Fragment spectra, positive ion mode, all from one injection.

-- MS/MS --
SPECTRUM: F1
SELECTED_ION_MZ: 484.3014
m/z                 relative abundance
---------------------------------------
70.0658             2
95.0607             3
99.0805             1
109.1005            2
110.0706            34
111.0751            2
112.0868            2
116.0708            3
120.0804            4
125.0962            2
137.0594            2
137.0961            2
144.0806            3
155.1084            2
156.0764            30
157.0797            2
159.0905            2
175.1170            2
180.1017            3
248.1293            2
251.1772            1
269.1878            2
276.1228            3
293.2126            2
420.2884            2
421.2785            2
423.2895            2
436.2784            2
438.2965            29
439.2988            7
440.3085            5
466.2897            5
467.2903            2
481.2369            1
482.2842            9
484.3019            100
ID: Ion formula probably C24H42N3O7+. Likely class: Carboxylic acids and derivatives. Estimated probability 0.66. Retention 3.9 min.
Assigned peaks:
  70.0658: C4H8N+
  95.0607: C5H7N2+
  99.0805: C6H11O+
  109.1005: C8H13+
  110.0706: C5H8N3+
  112.0868: C5H10N3+
  116.0708: C5H10NO2+
  120.0804: C8H10N+
  125.0962: C8H13O+
  137.0594: C8H9O2+
  137.0961: C9H13O+
  144.0806: C10H10N+
  156.0764: C6H10N3O2+
  159.0905: C10H11N2+
  180.1017: C10H14NO2+
  248.1293: C14H18NO3+
  251.1772: C19H23+
  436.2784: C23H38N3O5+ loss of CH4O2
  438.2965: C23H40N3O5+ loss of CH2O2
  440.3085: C23H42N3O5+ loss of CO2
  466.2897: C24H40N3O6+ loss of H2O
  484.3019: precursor

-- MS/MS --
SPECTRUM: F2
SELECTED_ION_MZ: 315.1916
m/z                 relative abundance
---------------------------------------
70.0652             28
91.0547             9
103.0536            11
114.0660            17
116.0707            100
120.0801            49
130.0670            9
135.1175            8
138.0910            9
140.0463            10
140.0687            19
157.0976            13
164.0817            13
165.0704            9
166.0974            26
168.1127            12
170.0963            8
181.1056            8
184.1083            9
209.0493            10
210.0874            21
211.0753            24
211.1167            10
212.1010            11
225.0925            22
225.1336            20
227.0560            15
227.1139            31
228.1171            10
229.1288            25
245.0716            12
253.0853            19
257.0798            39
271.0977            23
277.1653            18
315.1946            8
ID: Ion formula probably C15H27N2O5+. A better scan would help confirm this. Estimated probability 0.77. Retention 3.7 min.
Assigned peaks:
  70.0652: C4H8N+
  91.0547: C7H7+
  103.0536: C8H7+
  116.0707: C5H10NO2+ loss of C10H17NO3
  120.0801: C8H10N+ loss of C7H17NO5
  135.1175: C10H15+ loss of C5H12N2O5
  138.0910: C8H12NO+ loss of C7H15NO4
  157.0976: C7H13N2O2+ loss of C8H14O3
  165.0704: C13H9+ loss of C2H18N2O5
  170.0963: C12H12N+ loss of C3H15NO5
  181.1056: C7H17O5+ loss of C8H10N2
  315.1946: precursor

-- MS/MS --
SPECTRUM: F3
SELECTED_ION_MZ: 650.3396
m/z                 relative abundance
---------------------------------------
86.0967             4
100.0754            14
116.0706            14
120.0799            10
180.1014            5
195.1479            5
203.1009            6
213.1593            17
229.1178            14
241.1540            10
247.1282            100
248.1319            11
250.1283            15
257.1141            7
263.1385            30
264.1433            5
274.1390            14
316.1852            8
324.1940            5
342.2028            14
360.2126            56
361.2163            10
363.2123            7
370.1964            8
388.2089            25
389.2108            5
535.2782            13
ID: C31H48N5O10+; most likely C31H47N5O10 as [M+H]+. No structure assigned. Likely class: Carboxylic acids and derivatives. Estimated probability 0.80. Retention 3.7 min.
Assigned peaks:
  86.0967: C5H12N+
  100.0754: C5H10NO+
  116.0706: C5H10NO2+
  120.0799: C8H10N+
  180.1014: C10H14NO2+
  195.1479: C11H19N2O+
  213.1593: C11H21N2O2+
  229.1178: C10H17N2O4+
  241.1540: C12H21N2O3+
  247.1282: C10H19N2O5+
  257.1141: C11H17N2O5+
  263.1385: C14H19N2O3+
  274.1390: C11H20N3O5+
  316.1852: C14H26N3O5+
  324.1940: C21H26NO2+
  342.2028: C16H28N3O5+
  360.2126: C16H30N3O6+
  370.1964: C17H28N3O6+

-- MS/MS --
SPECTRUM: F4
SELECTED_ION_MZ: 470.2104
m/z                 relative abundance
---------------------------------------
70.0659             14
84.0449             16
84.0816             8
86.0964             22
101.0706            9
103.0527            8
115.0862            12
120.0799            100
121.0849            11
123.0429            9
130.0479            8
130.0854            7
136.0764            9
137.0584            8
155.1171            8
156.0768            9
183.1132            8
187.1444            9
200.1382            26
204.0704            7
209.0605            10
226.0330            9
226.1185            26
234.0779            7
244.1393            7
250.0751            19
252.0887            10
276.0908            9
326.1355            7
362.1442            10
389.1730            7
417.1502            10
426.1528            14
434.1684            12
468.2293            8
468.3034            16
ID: By mass alone: 136.0764 C8H10NO+, 115.0862 C5H11N2O+, 101.0706 C4H9N2O+, 86.0964 C5H12N+, 84.0816 C5H10N+, 84.0449 C4H6NO+, 70.0659 C4H8N+. Possible markers: 86.0964 (leucine or isoleucine immonium), 84.0449 (glutamate or glutamine fragment). Retention 3.7 min.

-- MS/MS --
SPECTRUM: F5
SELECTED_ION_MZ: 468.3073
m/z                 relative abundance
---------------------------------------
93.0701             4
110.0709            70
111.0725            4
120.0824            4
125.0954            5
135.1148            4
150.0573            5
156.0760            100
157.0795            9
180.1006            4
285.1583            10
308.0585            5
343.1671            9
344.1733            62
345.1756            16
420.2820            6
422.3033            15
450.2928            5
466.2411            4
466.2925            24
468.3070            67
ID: C24H42N3O6+; most likely C24H41N3O6 as [M+H]+. No structure assigned. A better scan would help confirm this. Estimated probability 0.71. Retention 4.0 min.
Assigned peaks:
  93.0701: C7H9+
  110.0709: C5H8N3+
  125.0954: C8H13O+
  156.0760: C6H10N3O2+
  180.1006: C10H14NO2+
  420.2820: C23H38N3O4+ loss of CH4O2
  422.3033: C23H40N3O4+ loss of CH2O2
  450.2928: C24H40N3O5+ loss of H2O
  468.3070: precursor

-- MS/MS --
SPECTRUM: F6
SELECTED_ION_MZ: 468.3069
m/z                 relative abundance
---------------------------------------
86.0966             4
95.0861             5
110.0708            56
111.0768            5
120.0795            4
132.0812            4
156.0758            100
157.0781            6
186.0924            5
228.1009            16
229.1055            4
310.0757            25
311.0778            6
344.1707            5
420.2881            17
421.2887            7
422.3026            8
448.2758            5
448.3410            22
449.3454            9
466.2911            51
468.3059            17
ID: C24H42N3O6+; most likely C24H41N3O6 as [M+H]+. No structure assigned. Likely class: Carboxylic acids and derivatives. Estimated probability 0.74. Retention 4.0 min.
Assigned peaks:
  86.0966: C5H12N+
  95.0861: C7H11+
  110.0708: C5H8N3+
  120.0795: C8H10N+
  132.0812: C9H10N+
  156.0758: C6H10N3O2+
  186.0924: C12H12NO+
  228.1009: C14H14NO2+
  420.2881: C23H38N3O4+ loss of CH4O2
  422.3026: C23H40N3O4+ loss of CH2O2
  468.3059: precursor
Candidates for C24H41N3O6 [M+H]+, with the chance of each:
  0.12 CCCCCCCCC1OOC(CCCCCCCC(=O)NC(Cc2cnc[nH]2)C(=O)O)O1 (in silico)
  0.88 not listed

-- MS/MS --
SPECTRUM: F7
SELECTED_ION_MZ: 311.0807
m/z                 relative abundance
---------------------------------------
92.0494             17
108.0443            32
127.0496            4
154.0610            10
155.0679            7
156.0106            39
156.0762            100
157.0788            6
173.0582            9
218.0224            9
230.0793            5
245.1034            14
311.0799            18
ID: Likely Sulfadimethoxine, COc1cc(NS(=O)(=O)c2ccc(N)cc2)nc(OC)n1 (C12H14N4O4S, [M+H]+). Likely class: Benzene and substituted derivatives. Estimated probability 0.79. Retention 4.0 min.
Assigned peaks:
  92.0494: C6H6N+ from *c1ccc(N)cc1
  108.0443: C6H6NO+
  127.0496: C5H7N2O2+ loss of C7H8N2O2S
  154.0610: C6H8N3O2+ from *Nc1cc(OC)nc(OC)n1
  156.0106: C6H6NO2S+ from *S(=O)(=O)c1ccc(N)cc1
  156.0762: C6H10N3O2+ from *Nc1cc(OC)nc(OC)n1
  218.0224: C6H8N3O4S+ from *S(=O)(=O)Nc1cc(OC)nc(OC)n1
  245.1034: C12H13N4O2+ loss of H2O2S
  311.0799: precursor
Candidates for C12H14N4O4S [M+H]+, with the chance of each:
  0.79 Sulfadimethoxine, COc1cc(NS(=O)(=O)c2ccc(N)cc2)nc(OC)n1
  0.09 sulphamoprine, COc1cc(OC)nc(NS(=O)(=O)c2ccc(N)cc2)n1
  0.05 Sulfadoxine, COc1ncnc(NS(=O)(=O)c2ccc(N)cc2)c1OC
  0.07 not listed

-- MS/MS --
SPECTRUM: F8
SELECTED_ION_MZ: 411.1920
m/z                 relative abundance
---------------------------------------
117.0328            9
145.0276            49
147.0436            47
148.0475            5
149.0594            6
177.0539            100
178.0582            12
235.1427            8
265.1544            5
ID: Likely COc1cc(C=CC(=O)NCCCCNC(=O)C=Cc2ccc(O)cc2)ccc1O (C23H26N2O5, [M+H]+). Likely class: Cinnamic acids and derivatives. Estimated probability 0.71. Retention 4.2 min.
Assigned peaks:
  117.0328: C8H5O+
  145.0276: C9H5O2+
  147.0436: C9H7O2+ coumaroyl acylium
  149.0594: C9H9O2+
  177.0539: C10H9O3+ feruloyl acylium
  235.1427: C13H19N2O2+ from *NCCCCNC(=O)C=Cc1ccc(O)cc1
  265.1544: C14H21N2O3+ loss of C9H6O2
Candidates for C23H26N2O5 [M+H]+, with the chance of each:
  0.71 COc1cc(C=CC(=O)NCCCCNC(=O)C=Cc2ccc(O)cc2)ccc1O
  0.04 Coumaroyl feruloylputrescine, COc1cc(C=CC(=O)N(CCCCN)C(=O)C=Cc2ccc(O)cc2)ccc1O
  0.25 not listed

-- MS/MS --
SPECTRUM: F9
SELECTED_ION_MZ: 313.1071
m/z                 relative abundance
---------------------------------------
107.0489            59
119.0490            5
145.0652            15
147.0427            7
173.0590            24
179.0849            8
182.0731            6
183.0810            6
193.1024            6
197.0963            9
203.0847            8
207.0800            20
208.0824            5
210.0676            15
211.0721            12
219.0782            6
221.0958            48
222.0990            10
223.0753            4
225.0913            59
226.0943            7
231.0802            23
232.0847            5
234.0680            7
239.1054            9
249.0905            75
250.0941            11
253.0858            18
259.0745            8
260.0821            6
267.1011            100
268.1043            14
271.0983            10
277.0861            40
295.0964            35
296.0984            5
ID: C18H17O5+; most likely C18H16O5 as [M+H]+. No structure assigned. Estimated probability 0.90. Retention 3.8 min.
Assigned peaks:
  107.0489: C7H7O+
  119.0490: C8H7O+ loss of C10H10O4
  145.0652: C10H9O+ loss of C8H8O4
  147.0427: C9H7O2+ loss of C9H10O3
  173.0590: C11H9O2+ loss of C7H8O3
  179.0849: C14H11+ loss of C4H6O5
  183.0810: C13H11O+ loss of C5H6O4
  193.1024: C15H13+ loss of C3H4O5
  197.0963: C14H13O+ loss of C4H4O4
  203.0847: C16H11+ loss of C2H6O5
  207.0800: C15H11O+ loss of C3H6O4
  221.0958: C16H13O+ loss of C2H4O4
  223.0753: C15H11O2+ loss of C3H6O3
  225.0913: C15H13O2+ loss of C3H4O3
  231.0802: C17H11O+ loss of CH6O4
  239.1054: C16H15O2+ loss of C2H2O3
  249.0905: C17H13O2+ loss of CH2O2 + H2O
  253.0858: C16H13O3+ loss of C2H4O2
  259.0745: C18H11O2+ loss of 3 H2O
  267.1011: C17H15O3+ loss of CH2O2
  277.0861: C18H13O3+ loss of 2 H2O
  295.0964: C18H15O4+ loss of H2O

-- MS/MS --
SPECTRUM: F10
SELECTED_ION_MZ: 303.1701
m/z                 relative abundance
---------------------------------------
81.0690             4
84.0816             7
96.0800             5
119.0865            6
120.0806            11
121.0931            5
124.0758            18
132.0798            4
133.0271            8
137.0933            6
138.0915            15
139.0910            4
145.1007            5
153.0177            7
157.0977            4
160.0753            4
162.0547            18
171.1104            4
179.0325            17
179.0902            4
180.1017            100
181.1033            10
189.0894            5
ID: Ion formula probably C17H23N2O3+. Estimated probability 0.66. Retention 3.6 min.
Assigned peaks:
  81.0690: C6H9+
  84.0816: C5H10N+
  96.0800: C6H10N+
  119.0865: C9H11+ loss of C8H12N2O3
  120.0806: C8H10N+ loss of C9H13NO3
  124.0758: C7H10NO+ loss of C10H13NO2
  132.0798: C9H10N+ loss of C8H13NO3
  133.0271: C8H5O2+ loss of C9H18N2O
  138.0915: C8H12NO+ loss of C9H11NO2
  145.1007: C11H13+ loss of C6H10N2O3
  157.0977: C7H13N2O2+ loss of C10H10O
  160.0753: C10H10NO+ loss of C7H13NO2
  162.0547: C9H8NO2+ loss of C8H15NO
  180.1017: C10H14NO2+ loss of C7H9NO
  189.0894: C12H13O2+ loss of C5H10N2O

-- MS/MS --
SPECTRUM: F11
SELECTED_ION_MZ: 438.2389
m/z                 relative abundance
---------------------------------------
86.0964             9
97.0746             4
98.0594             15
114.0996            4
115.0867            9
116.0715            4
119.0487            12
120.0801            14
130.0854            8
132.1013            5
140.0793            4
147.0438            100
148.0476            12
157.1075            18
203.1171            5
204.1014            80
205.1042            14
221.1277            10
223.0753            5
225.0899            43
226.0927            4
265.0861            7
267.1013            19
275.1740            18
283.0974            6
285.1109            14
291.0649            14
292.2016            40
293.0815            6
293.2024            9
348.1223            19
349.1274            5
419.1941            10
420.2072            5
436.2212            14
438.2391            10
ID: [M+H]+ of C25H31N3O4; probably Dicoumaroyl Spermidine, O=C(C=Cc1ccc(O)cc1)NCCCCNCCCNC(=O)C=Cc1ccc(O)cc1 or a near isomer. Estimated probability 0.73. Retention 3.5 min.
Assigned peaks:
  86.0964: C5H12N+
  97.0746: C5H9N2+
  98.0594: C5H8NO+
  115.0867: C5H11N2O+
  116.0715: C5H10NO2+
  119.0487: C8H7O+
  120.0801: C8H10N+
  130.0854: C6H12NO2+
  132.1013: C6H14NO2+
  147.0438: C9H7O2+
  203.1171: C12H15N2O+
  204.1014: C12H14NO2+
  221.1277: C12H17N2O2+
  223.0753: C15H11O2+
  225.0899: C15H13O2+
  265.0861: C17H13O3+ loss of C8H19N3O
  267.1013: C17H15O3+ loss of C8H17N3O
  275.1740: C16H23N2O2+ loss of C9H9NO2
  283.0974: C17H15O4+ loss of C8H17N3
  285.1109: C17H17O4+ loss of C8H15N3
  292.2016: C16H26N3O2+ loss of C9H6O2
  293.0815: C18H13O4+ loss of C7H19N3
  438.2391: precursor
Candidates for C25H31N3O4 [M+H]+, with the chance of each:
  0.48 Dicoumaroyl Spermidine, O=C(C=Cc1ccc(O)cc1)NCCCCNCCCNC(=O)C=Cc1ccc(O)cc1
  0.18 O=C1CC(c2ccc(O)cc2)NCCCN(C(=O)C=Cc2ccc(O)cc2)CCCCN1
  0.34 not listed

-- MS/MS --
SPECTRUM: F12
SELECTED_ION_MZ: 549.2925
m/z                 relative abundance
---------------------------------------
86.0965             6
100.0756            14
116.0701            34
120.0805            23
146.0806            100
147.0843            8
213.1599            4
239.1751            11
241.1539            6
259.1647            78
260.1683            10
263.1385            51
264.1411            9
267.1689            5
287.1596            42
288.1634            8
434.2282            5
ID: Ion formula probably C27H41N4O8+. Estimated probability 0.63. Retention 3.7 min.
Assigned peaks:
  86.0965: C5H12N+
  100.0756: C5H10NO+
  116.0701: C5H10NO2+
  120.0805: C8H10N+
  146.0806: C6H12NO3+
  213.1599: C11H21N2O2+
  239.1751: C13H23N2O2+
  241.1539: C12H21N2O3+
  259.1647: C12H23N2O4+
  263.1385: C14H19N2O3+
  267.1689: C14H23N2O3+
  287.1596: C13H23N2O5+
  434.2282: C22H32N3O6+ loss of C5H9NO2

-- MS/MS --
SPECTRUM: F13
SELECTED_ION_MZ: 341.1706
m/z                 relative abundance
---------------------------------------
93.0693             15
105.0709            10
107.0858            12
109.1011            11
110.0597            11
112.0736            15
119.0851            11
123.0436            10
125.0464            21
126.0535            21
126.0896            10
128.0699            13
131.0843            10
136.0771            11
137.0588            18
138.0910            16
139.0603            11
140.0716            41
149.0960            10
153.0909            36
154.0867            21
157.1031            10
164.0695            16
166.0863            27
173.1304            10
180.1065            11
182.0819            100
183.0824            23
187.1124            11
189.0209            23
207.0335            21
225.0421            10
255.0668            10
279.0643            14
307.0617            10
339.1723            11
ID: Ion formula C16H25N2O6+; adduct and structure open. Likely class: Carboxylic acids and derivatives. A better scan would help confirm this. Estimated probability 0.97. Retention 4.0 min.
Assigned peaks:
  93.0693: C7H9+
  105.0709: C8H9+
  107.0858: C8H11+
  109.1011: C8H13+
  110.0597: C6H8NO+
  119.0851: C9H11+
  123.0436: C7H7O2+
  126.0535: C6H8NO2+
  128.0699: C6H10NO2+
  131.0843: C10H11+
  137.0588: C8H9O2+
  138.0910: C8H12NO+
  139.0603: C4H11O5+
  140.0716: C7H10NO2+
  149.0960: C10H13O+ loss of C6H12N2O5
  153.0909: C9H13O2+ loss of C7H12N2O4
  154.0867: C8H12NO2+ loss of C8H13NO4
  164.0695: C9H10NO2+ loss of C7H15NO4
  166.0863: C9H12NO2+ loss of C7H13NO4
  182.0819: C9H12NO3+ loss of C7H13NO3
  187.1124: C13H15O+ loss of C3H10N2O5

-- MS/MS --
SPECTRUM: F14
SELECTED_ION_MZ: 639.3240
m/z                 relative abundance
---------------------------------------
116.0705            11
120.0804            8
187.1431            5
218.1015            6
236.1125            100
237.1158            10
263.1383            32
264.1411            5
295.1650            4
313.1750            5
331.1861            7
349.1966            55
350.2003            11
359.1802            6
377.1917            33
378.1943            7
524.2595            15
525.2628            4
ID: C30H47N4O11+; most likely C30H46N4O11 as [M+H]+. No structure assigned. Likely class: Carboxylic acids and derivatives. Estimated probability 0.88. Retention 3.5 min.
Assigned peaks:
  116.0705: C5H10NO2+
  120.0804: C8H10N+
  187.1431: C9H19N2O2+
  218.1015: C9H16NO5+
  236.1125: C9H18NO6+
  263.1383: C14H19N2O3+
  295.1650: C15H23N2O4+
  313.1750: C15H25N2O5+
  331.1861: C15H27N2O6+
  359.1802: C16H27N2O7+
  377.1917: C16H29N2O8+
  524.2595: C25H38N3O9+ loss of C5H9NO2
Candidates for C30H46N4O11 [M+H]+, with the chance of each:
  0.09 CC(C)CC(NC(=O)C(NCC(=O)C(O)C(O)C(O)CO)C(C)O)C(=O)NC(Cc1ccccc1)C(=O)N1CCCC1C(=O)O (in silico)
  0.09 CCC(C)C(NC(=O)C(NCC(=O)C(O)C(O)C(O)CO)C(C)O)C(=O)NC(Cc1ccccc1)C(=O)N1CCCC1C(=O)O (in silico)
  0.82 not listed

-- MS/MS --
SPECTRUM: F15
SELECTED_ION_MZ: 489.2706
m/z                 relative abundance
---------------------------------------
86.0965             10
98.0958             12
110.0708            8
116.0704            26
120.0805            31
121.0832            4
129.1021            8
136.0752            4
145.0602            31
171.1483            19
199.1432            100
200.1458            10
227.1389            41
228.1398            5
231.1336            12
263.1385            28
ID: Ion formula probably C25H37N4O6+. Estimated probability 0.64. Retention 3.5 min.
Assigned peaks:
  86.0965: C5H12N+
  98.0958: C6H12N+
  110.0708: C5H8N3+
  116.0704: C5H10NO2+
  120.0805: C8H10N+
  129.1021: C6H13N2O+
  136.0752: C8H10NO+
  145.0602: C5H9N2O3+
  171.1483: C9H19N2O+
  199.1432: C10H19N2O2+
  227.1389: C11H19N2O3+
  231.1336: C10H19N2O4+
  263.1385: C14H19N2O3+

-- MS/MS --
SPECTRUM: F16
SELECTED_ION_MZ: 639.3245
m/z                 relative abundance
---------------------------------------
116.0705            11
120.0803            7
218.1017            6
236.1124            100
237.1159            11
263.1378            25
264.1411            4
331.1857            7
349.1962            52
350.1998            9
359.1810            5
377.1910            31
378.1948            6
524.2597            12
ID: C30H47N4O11+; most likely C30H46N4O11 as [M+H]+. No structure assigned. Likely class: Carboxylic acids and derivatives. Estimated probability 0.87. Retention 3.5 min.
Assigned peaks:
  116.0705: C5H10NO2+
  120.0803: C8H10N+
  218.1017: C9H16NO5+
  236.1124: C9H18NO6+
  263.1378: C14H19N2O3+
  331.1857: C15H27N2O6+
  359.1810: C16H27N2O7+
  377.1910: C16H29N2O8+
  524.2597: C25H38N3O9+ loss of C5H9NO2
Candidates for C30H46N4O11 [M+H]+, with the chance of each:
  0.09 CC(C)CC(NC(=O)C(NCC(=O)C(O)C(O)C(O)CO)C(C)O)C(=O)NC(Cc1ccccc1)C(=O)N1CCCC1C(=O)O (in silico)
  0.09 CCC(C)C(NC(=O)C(NCC(=O)C(O)C(O)C(O)CO)C(C)O)C(=O)NC(Cc1ccccc1)C(=O)N1CCCC1C(=O)O (in silico)
  0.82 not listed

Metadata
Organism: Mus musculus
MS platform: maXis
Preparation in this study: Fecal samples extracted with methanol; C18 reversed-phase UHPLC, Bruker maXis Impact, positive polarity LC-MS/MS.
Material: feces
Method: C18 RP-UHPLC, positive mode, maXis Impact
Extract: methanol
Dataset: SEED Mouse Fecal
